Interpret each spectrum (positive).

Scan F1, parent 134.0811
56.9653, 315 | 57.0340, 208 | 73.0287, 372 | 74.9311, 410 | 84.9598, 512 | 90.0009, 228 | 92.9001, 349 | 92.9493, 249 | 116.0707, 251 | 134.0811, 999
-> Neutral losses: H2O to 116.0707. Assigned ions: 116.0707 C5H10NO2+, 73.0287 C3H5O2+. Likely formula C5H11NO3 ([M+H]+, ion C5H12NO3+). Much of the strong signal is not assigned to this ion. Retention time: 6.6 min.

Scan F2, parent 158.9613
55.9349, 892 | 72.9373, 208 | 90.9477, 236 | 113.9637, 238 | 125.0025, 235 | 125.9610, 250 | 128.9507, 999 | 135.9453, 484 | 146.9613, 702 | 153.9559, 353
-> Likely inorganic or metal-containing ion. Estimated probability 0.80. Retention time: 6.7 min.

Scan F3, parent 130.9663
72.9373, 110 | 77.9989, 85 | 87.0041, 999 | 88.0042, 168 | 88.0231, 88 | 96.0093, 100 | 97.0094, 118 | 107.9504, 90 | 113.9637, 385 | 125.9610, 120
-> Probably not a sample metabolite as such: iron adduct ion, FeC2H5NO2+. A better scan would help confirm this. Estimated probability 0.95. Retention time: 6.7 min.

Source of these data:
Acquired on: Q Exactive
Study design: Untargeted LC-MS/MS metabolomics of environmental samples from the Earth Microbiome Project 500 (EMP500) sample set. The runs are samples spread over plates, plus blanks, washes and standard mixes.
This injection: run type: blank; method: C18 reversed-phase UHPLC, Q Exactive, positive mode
Dataset: EMP 500 Metabolomics
